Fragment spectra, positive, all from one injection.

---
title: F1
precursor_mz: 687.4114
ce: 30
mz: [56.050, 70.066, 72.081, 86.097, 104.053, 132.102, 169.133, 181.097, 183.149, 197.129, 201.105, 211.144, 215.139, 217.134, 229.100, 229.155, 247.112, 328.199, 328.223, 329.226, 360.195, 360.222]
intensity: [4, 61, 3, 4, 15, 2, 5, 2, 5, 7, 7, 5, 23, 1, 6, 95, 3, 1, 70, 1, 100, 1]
Best ion formula, uncertain: C32H59N6O8S+. Estimated probability 0.63.
Chance of each structure for C32H58N6O8S [M+H]+: CCC(C)C(NC(=O)C(CCSC)NC(=O)C1CCCN1C(=O)C(CC(C)C)NC(=O)C(CC(C)C)NC(=O)C(N)C(C)O)C(=O)O (in silico), p=9%; CCC(C)C(NC(=O)C(N)C(C)O)C(=O)NC(C(=O)N1CCCC1C(=O)NC(C(=O)NC(CCSC)C(=O)O)C(C)CC)C(C)CC (in silico), p=5%; other, p=86%

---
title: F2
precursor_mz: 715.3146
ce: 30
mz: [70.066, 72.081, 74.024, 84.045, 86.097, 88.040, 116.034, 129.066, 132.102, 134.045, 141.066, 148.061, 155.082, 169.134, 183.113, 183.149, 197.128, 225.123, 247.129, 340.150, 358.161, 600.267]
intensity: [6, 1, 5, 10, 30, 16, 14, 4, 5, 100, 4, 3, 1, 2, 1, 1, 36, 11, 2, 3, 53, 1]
Ion C30H47N6O14+, likely [2M+H]+ of C15H23N3O7; structure open. This ion alone may not settle the call. Estimated probability 0.83.

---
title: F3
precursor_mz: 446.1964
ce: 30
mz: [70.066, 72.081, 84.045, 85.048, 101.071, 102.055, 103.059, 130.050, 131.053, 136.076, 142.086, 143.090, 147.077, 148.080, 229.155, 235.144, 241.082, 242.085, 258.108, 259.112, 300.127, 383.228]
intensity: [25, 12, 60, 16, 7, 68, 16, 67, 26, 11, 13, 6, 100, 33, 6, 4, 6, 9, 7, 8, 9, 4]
By mass alone: 147.077 C5H11N2O3+, 130.050 C5H8NO3+, 102.055 C4H8NO2+. No formula scored well. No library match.

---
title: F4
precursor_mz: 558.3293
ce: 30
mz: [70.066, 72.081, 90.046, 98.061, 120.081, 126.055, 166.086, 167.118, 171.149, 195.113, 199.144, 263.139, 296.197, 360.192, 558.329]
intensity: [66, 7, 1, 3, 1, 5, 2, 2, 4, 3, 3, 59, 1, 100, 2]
Likely CC(C)C(N)C(=O)NC(C(=O)N1CCCC1C(=O)N1CCCC1C(=O)NC(Cc1ccccc1)C(=O)O)C(C)C or a close isomer (C29H43N5O6, [M+H]+). Class: Polypeptides. Estimated probability 0.78.
Chance of each structure for C29H43N5O6 [M+H]+: CC(C)C(N)C(=O)NC(C(=O)N1CCCC1C(=O)N1CCCC1C(=O)NC(Cc1ccccc1)C(=O)O)C(C)C, p=78%; other, p=22%

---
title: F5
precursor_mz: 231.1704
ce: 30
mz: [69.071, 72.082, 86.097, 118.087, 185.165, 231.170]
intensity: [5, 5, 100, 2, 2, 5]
Tentatively H-Ile-Val-OH, CCC(C)C(N)C(=O)NC(C(=O)O)C(C)C or a related isomer (C11H22N2O3, [M+H]+). Estimated probability 0.52.
Chance of each structure for C11H22N2O3 [M+H]+: H-Ile-Val-OH, CCC(C)C(N)C(=O)NC(C(=O)O)C(C)C, p=52%; Leucylvaline, CC(C)CC(N)C(=O)NC(C(=O)O)C(C)C, p=6%; other, p=42%

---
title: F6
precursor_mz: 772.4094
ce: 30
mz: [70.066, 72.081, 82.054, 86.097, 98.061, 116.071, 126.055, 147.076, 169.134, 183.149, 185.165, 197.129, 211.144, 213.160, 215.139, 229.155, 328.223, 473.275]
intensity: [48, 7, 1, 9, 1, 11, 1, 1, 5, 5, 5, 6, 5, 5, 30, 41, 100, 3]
By mass alone: 169.134 C9H17N2O+, 116.071 C5H10NO2+. No formula scored well. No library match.

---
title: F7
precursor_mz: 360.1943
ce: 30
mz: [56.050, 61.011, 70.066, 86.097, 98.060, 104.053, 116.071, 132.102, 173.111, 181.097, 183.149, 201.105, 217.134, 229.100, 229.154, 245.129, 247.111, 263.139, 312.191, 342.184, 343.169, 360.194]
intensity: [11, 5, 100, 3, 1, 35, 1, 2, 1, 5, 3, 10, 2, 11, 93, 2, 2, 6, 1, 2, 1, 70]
Ion C16H30N3O4S+, likely [M+H]+ of C16H29N3O4S; structure open. Estimated probability 0.90.
Chance of each structure for C16H29N3O4S [M+H]+: Met-Pro-Leu, CSCCC(N)C(=O)N1CCCC1C(=O)NC(CC(C)C)C(=O)O, p=20%; Met-Pro-Ile, CCC(C)C(NC(=O)C1CCCN1C(=O)C(N)CCSC)C(=O)O, p=17%; other, p=63%

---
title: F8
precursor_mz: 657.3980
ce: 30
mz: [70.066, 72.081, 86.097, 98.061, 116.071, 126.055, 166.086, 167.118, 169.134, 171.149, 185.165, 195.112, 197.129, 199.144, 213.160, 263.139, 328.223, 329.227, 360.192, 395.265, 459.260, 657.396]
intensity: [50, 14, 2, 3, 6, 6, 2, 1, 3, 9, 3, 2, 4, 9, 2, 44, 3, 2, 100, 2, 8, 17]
Tentatively CC(C)C(N)C(=O)NC(C(=O)NC(C(=O)N1CCCC1C(=O)N1CCCC1C(=O)NC(Cc1ccccc1)C(=O)O)C(C)C)C(C)C or a related isomer (C34H52N6O7, [M+H]+). Estimated probability 0.68.
Chance of each structure for C34H52N6O7 [M+H]+: CC(C)C(N)C(=O)NC(C(=O)NC(C(=O)N1CCCC1C(=O)N1CCCC1C(=O)NC(Cc1ccccc1)C(=O)O)C(C)C)C(C)C, p=68%; other, p=32%

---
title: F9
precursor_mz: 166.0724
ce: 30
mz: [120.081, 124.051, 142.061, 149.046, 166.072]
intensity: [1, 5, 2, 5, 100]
Neutral losses: NH3 to 149.046. Tentatively 7-MeG, Cn1cnc2nc(N)nc(O)c21 (C6H7N5O, [M+H]+). Estimated probability 0.66.
Chance of each structure for C6H7N5O [M+H]+: 7-MeG, Cn1cnc2nc(N)nc(O)c21, p=66%; 9-Methylguanine, Cn1cnc2c(O)nc(N)nc21, p=6%; other, p=28%

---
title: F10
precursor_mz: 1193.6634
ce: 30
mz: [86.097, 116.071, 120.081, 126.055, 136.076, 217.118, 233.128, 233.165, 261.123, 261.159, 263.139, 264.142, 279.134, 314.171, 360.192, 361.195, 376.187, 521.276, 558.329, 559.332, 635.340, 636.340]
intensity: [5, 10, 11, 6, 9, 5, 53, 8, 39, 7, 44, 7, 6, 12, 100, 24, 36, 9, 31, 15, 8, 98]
By mass alone: 136.076 C8H10NO+, 120.081 C8H10N+, 116.071 C5H10NO2+. No formula scored well. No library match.

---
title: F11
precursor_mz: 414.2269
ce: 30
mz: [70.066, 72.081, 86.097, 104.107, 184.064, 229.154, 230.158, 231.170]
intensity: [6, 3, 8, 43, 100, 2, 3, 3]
By mass alone: 104.107 C5H14NO+, 86.097 C5H12N+. Commonly read as 104.107 (choline), though other structures fit. No formula scored well. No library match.

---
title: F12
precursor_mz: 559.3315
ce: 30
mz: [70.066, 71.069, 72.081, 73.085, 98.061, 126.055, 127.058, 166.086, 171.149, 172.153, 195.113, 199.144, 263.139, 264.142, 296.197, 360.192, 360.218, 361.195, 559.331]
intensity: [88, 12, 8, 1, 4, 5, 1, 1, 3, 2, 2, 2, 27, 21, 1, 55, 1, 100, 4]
Likely CC(C)C(N)C(=O)NC(C(=O)N1CCCC1C(=O)N1CCCC1C(=O)NC(Cc1ccccc1)C(=O)O)C(C)C or a close isomer (C29H43N5O6, [M+H]+). What was isolated is the M+1 isotope of that ion. Estimated probability 0.74.

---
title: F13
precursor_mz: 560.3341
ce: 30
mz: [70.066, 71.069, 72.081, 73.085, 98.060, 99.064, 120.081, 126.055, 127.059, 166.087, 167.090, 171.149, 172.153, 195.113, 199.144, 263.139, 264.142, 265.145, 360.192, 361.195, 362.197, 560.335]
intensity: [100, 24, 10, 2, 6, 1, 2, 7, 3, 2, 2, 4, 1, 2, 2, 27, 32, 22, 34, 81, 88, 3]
By mass alone: 126.055 C6H8NO2+, 98.060 C5H8NO+. No formula scored well. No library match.

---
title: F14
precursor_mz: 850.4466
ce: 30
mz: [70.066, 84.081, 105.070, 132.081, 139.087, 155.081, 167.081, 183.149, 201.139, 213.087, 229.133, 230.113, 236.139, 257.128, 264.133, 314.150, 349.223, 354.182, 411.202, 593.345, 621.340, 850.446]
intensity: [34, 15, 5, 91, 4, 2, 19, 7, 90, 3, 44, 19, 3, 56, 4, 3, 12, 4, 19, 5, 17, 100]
Best ion formula, uncertain: C42H60N9O10+. Estimated probability 0.59.

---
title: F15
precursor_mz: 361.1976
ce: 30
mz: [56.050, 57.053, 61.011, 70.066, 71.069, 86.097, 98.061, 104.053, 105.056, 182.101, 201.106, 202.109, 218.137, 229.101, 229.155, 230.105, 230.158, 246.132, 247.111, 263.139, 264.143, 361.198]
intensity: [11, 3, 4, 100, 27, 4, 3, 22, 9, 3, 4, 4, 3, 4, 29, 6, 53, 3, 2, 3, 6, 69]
Neutral losses: C5H8O4 to 229.155. Best ion formula, uncertain: C16H30N3O4S+. What was isolated is the M+1 isotope of that ion. Estimated probability 0.72.

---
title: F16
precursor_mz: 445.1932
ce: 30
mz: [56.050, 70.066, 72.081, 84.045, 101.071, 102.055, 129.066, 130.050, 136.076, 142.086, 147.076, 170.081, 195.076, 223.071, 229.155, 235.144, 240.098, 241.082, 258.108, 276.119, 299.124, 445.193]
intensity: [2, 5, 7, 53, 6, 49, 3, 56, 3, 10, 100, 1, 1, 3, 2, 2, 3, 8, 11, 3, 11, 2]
Likely magnesium adduct ion: MgC16H36NO9Cl+. Estimated probability 0.55.

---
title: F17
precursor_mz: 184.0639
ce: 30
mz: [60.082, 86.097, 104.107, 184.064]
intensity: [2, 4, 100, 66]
Neutral losses: SO3 to 104.107. Likely choline sulfate, C[N+](C)(C)CCOS(=O)(=O)[O-] (C5H13NO4S, [M+H]+). Estimated probability 0.82.
Chance of each structure for C5H13NO4S [M+H]+: choline sulfate, C[N+](C)(C)CCOS(=O)(=O)[O-], p=82%; other, p=18%

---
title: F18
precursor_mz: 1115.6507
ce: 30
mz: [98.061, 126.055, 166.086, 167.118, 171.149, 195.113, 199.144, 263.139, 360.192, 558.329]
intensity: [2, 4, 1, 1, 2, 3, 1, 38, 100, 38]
Likely CC(C)C(N)C(=O)NC(C(=O)N1CCCC1C(=O)N1CCCC1C(=O)NC(Cc1ccccc1)C(=O)O)C(C)C or a close isomer (C29H43N5O6, [2M+H]+). This ion alone may not settle the call. Estimated probability 0.73.

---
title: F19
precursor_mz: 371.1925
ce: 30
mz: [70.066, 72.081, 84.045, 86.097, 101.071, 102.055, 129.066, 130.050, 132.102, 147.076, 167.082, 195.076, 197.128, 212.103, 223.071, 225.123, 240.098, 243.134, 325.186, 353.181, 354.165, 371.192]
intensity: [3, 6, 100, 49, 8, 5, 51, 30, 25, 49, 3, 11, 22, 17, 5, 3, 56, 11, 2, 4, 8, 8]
Ion C16H27N4O6+, likely [M+H]+ of C16H26N4O6; structure open. Estimated probability 0.80.
Chance of each structure for C16H26N4O6 [M+H]+: CC(C)CC(NC(=O)C(CCC(N)=O)NC(=O)C1CCC(=O)N1)C(=O)O (in silico), p=9%; CCC(C)C(NC(=O)C(CCC(N)=O)NC(=O)C1CCC(=O)N1)C(=O)O (in silico), p=3%; other, p=88%

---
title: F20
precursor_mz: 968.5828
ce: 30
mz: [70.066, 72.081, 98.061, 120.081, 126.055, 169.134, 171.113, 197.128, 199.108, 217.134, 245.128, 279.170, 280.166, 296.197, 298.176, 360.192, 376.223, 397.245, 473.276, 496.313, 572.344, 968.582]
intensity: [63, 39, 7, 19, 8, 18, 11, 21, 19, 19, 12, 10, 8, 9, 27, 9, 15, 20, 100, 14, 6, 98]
Tentatively CC(C)CC(NC(=O)C(Cc1ccccc1)NC(=O)C1CCCN1C(=O)C1CCCN1C(=O)C(NC(=O)C(NC(=O)C(NC(=O)C1CCCN1C(=O)C(N)C(C)O)C(C)C)C(C)C)C(C)C)C(=O)O or a related isomer (C49H77N9O11, [M+H]+). Estimated probability 0.51.
Chance of each structure for C49H77N9O11 [M+H]+: CC(C)CC(NC(=O)C(Cc1ccccc1)NC(=O)C1CCCN1C(=O)C1CCCN1C(=O)C(NC(=O)C(NC(=O)C(NC(=O)C1CCCN1C(=O)C(N)C(C)O)C(C)C)C(C)C)C(C)C)C(=O)O, p=29%; other, p=71%

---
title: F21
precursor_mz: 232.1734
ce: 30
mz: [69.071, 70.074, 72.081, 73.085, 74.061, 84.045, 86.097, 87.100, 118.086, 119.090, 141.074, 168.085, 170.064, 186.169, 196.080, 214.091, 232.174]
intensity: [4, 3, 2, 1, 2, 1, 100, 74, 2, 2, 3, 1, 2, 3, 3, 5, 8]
Tentatively H-Ile-Val-OH, CCC(C)C(N)C(=O)NC(C(=O)O)C(C)C or a related isomer (C11H22N2O3, [M+H]+). What was isolated is the M+1 isotope of that ion. Estimated probability 0.53.

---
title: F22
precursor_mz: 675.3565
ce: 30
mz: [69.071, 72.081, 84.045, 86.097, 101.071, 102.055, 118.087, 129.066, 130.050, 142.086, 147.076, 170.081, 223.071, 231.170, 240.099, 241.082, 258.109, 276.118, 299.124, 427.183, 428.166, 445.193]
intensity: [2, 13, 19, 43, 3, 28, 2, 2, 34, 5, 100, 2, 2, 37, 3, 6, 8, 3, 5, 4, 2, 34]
By mass alone: 147.076 C5H11N2O3+, 130.050 C5H8NO3+, 102.055 C4H8NO2+. No formula scored well. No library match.
